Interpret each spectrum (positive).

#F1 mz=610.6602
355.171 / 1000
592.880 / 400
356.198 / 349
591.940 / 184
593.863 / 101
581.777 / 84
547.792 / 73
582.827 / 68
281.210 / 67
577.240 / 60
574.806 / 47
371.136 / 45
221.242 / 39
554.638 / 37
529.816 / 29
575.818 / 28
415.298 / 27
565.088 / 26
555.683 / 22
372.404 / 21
Reads as siloxane background ion. This scan alone may not settle the call. (p = 0.93). RT = 4054 s

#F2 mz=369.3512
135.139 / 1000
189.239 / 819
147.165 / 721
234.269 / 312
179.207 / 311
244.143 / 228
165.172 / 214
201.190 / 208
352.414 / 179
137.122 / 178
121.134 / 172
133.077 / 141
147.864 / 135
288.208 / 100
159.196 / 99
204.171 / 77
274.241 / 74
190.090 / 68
Ion formula C27H45+; adduct and structure open. This scan alone may not settle the call. Some main peaks are unassigned, so the spectrum may be mixed. RT = 4015 s

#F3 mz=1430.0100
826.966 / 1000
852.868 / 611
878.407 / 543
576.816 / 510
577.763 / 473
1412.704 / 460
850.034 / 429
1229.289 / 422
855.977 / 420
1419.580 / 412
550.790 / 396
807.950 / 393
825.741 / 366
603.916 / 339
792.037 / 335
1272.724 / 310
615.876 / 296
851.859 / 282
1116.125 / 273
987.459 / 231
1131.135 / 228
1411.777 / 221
Ion formula probably C79H147O17P2+. This ion alone may not settle the call. Some main peaks are unassigned, so the spectrum may be mixed. RT = 4028 s

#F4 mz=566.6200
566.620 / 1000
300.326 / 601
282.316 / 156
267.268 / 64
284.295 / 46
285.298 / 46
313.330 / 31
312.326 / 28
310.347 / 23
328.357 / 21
Formula candidates: C38H80NO+ 0.47. RT = 4029 s

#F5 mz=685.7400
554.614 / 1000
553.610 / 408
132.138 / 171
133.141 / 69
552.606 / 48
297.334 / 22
Reads as inorganic or metal-containing ion. This scan alone may not settle the call. (p = 0.76). RT = 4051 s

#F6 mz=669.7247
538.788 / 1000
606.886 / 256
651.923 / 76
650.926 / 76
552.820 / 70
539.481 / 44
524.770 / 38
Reads as inorganic or metal-containing ion. This scan alone may not settle the call. (p = 0.76). RT = 4035 s

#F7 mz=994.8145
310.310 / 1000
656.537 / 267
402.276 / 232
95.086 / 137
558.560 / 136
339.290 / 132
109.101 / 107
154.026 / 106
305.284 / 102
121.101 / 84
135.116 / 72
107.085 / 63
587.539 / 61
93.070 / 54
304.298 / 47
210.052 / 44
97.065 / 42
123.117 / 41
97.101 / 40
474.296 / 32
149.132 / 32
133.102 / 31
Likely formula C59H112NO8P ([M+H]+, ion C59H113NO8P+). (p = 0.77). RT = 4056 s.
Assigned peaks: 656.537 = C38H75NO5P+; 587.539 = C39H71O3+; 558.560 = C38H72NO+; 402.276 = C21H41NO4P+; 339.290 = C21H39O3+; 310.310 = C20H40NO+; 305.284 = C21H37O+; 304.298 = C21H38N+; 210.052 = C6H13NO5P+; 154.026 = C3H9NO4P+; 135.116 = C10H15+; 123.117 = C9H15+; 121.101 = C9H13+; 109.101 = C8H13+; 107.085 = C8H11+; 97.101 = C7H13+; 97.065 = C6H9O+; 95.086 = C7H11+; 93.070 = C7H9+
Structure candidates for C59H112NO8P [M+H]+, most likely first: CCCCCCC=CCCCCCCCCCC(=O)OC(COC=CCCCCCCC=CCCCCCCCC)COP(=O)(O)OCCNC(=O)CCCCCCCCCCCCCCCCC: 0.30; other: 0.70

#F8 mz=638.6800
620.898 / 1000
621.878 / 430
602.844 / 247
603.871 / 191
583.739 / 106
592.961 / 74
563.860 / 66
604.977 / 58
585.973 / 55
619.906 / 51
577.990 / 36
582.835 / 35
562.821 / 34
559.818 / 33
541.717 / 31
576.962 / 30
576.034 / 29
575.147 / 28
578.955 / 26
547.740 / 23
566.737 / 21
Ion formula probably C42H88NO2+. This scan alone may not settle the call. RT = 4024 s

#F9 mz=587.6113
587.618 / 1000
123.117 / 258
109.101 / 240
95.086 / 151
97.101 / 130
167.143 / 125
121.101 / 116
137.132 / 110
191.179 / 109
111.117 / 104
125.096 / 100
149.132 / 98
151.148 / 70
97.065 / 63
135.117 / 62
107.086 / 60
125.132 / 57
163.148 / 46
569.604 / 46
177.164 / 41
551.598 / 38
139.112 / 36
Precursor loses H2O to 569.604. Formula candidates: C41H79O+ 0.77. Assuming C41H79O+: fragment formulas: 569.604 C41H77+, 191.179 C14H23+, 177.164 C13H21+, 167.143 C11H19O+, 163.148 C12H19+, 151.148 C11H19+, 149.132 C11H17+, 139.112 C9H15O+, 137.132 C10H17+, 135.117 C10H15+, 125.132 C9H17+, 125.096 C8H13O+, 123.117 C9H15+, 121.101 C9H13+, 111.117 C8H15+, 109.101 C8H13+, 107.086 C8H11+, 97.101 C7H13+, 97.065 C6H9O+, 95.086 C7H11+. RT = 4020 s

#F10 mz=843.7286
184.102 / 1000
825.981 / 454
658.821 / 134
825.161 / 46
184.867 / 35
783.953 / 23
Lipid SM 44:1;O2 (C49H99N2O6P, [M+H]+); chains and positions are not fixed. This scan alone may not settle the call. (p = 0.92). RT = 4028 s

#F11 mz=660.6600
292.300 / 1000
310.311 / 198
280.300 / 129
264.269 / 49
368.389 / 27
Probably Cer 44:1;O2, C44H87NO3, as [M+H-H2O]+. (p = 0.81). RT = 4038 s.
Assigned peaks: 310.311 = C20H40NO+; 292.300 = C20H38N+; 280.300 = C19H38N+; 264.269 = C18H34N+

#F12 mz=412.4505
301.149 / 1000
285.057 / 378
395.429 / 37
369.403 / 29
Ion formula probably C27H58NO+. Some main peaks are unassigned, so the spectrum may be mixed. RT = 4020 s

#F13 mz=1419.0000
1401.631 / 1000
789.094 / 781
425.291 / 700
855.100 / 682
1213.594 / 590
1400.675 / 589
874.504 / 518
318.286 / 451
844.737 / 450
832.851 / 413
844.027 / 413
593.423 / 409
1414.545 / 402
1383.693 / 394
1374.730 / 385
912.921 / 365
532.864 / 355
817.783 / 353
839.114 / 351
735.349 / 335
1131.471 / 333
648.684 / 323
Ion formula probably C77H146NO17P2+. This scan alone may not settle the call. Some main peaks are unassigned, so the spectrum may be mixed. RT = 4028 s

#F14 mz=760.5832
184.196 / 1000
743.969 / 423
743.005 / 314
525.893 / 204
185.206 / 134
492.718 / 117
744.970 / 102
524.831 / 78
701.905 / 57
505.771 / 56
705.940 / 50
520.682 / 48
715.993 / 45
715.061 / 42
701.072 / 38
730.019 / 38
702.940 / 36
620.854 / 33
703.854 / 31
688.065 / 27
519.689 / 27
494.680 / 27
Ion formula probably C42H83NO8P+. Some main peaks are unassigned, so the spectrum may be mixed. RT = 4023 s

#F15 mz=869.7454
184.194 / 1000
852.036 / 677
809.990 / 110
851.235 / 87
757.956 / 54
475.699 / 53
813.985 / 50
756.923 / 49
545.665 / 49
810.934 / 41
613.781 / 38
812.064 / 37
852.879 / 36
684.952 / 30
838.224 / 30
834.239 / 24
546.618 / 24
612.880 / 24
Probably SM 46:2;O2, C51H101N2O6P, as [M+H]+. This scan alone may not settle the call. (p = 0.70). RT = 4022 s

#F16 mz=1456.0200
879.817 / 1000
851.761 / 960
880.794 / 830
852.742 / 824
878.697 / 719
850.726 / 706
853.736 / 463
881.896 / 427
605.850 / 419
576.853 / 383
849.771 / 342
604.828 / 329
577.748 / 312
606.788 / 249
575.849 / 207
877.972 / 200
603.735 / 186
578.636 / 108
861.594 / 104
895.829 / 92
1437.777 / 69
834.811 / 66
Ion formula probably C81H149O17P2+. This ion alone may not settle the call. Some main peaks are unassigned, so the spectrum may be mixed. RT = 4016 s

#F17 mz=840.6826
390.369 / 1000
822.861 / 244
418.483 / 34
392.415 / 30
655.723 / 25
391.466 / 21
Ion formula C49H95NO7P+; adduct and structure open. This scan alone may not settle the call. Some main peaks are unassigned, so the spectrum may be mixed. RT = 4030 s

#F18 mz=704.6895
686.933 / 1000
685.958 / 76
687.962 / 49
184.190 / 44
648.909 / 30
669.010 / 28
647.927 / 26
Ion formula probably C46H90NO3+. This ion alone may not settle the call. Some main peaks are unassigned, so the spectrum may be mixed. RT = 4038 s

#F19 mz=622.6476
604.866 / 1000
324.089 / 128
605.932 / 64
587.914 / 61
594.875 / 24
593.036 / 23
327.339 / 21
Ion formula probably C41H84NO2+. This scan alone may not settle the call. RT = 4056 s

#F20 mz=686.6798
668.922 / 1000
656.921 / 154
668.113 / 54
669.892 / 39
Ion formula C46H88NO2+; adduct and structure open. This scan alone may not settle the call. Some main peaks are unassigned, so the spectrum may be mixed. RT = 4037 s

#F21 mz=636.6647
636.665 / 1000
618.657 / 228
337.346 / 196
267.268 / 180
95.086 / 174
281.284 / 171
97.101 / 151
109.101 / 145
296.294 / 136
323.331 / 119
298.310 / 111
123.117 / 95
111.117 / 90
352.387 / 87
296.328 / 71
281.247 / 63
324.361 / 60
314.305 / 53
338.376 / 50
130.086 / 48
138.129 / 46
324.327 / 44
Ion formula C42H86NO2+; adduct and structure open. This scan alone may not settle the call. (p = 0.94). RT = 4019 s.
Assigned peaks: 636.665 = C42H86NO2+ (precursor); 618.657 = C42H84NO+ (H2O lost); 338.376 = C23H48N+; 337.346 = C23H45O+; 324.361 = C22H46N+; 324.327 = C21H42NO+; 323.331 = C22H43O+; 314.305 = C19H40NO2+; 298.310 = C19H40NO+; 296.294 = C19H38NO+; 281.284 = C19H37O+; 281.247 = C18H33O2+; 267.268 = C18H35O+; 138.129 = C9H16N+; 130.086 = C6H12NO2+; 123.117 = C9H15+; 111.117 = C8H15+; 109.101 = C8H13+; 97.101 = C7H13+; 95.086 = C7H11+

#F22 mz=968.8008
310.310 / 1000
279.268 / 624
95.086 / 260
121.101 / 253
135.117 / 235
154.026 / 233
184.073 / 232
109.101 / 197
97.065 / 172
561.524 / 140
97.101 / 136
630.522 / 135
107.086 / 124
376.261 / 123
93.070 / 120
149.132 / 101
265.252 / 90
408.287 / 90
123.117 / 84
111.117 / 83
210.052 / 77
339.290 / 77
Likely formula C57H110NO8P ([M+H]+, ion C57H111NO8P+). (p = 0.76). RT = 4050 s.
Assigned peaks: 630.522 = C36H73NO5P+; 561.524 = C37H69O3+; 408.287 = C20H43NO5P+; 339.290 = C21H39O3+; 310.310 = C20H40NO+; 279.268 = C19H35O+; 265.252 = C18H33O+; 210.052 = C6H13NO5P+; 184.073 = C5H15NO4P+; 154.026 = C3H9NO4P+; 149.132 = C11H17+; 135.117 = C10H15+; 123.117 = C9H15+; 121.101 = C9H13+; 111.117 = C8H15+; 109.101 = C8H13+; 107.086 = C8H11+; 97.101 = C7H13+; 97.065 = C6H9O+; 95.086 = C7H11+; 93.070 = C7H9+
Structure candidates for C57H110NO8P [M+H]+, most likely first: CCCCCCCCC=CCCCCCCCC(=O)OC(COC=CCCCCCCCCCCCCCC)COP(=O)(O)OCCNC(=O)CCCCCCCCCCCCCCCCC: 0.10; other: 0.90

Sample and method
Source: Homo sapiens
Mass spectrometer: LTQ Orbitrap Velos
Sample: material: primary human airway epithelial cells; treatment: icMERS-CoV infection; method: lipidomics LC-MS/MS positive mode, HSS T3 column, LTQ Orbitrap Velos; time: 24 h
Study: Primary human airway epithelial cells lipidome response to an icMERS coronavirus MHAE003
Keywords: omics, lipidomics, MERS-CoV, CoronaMassKB
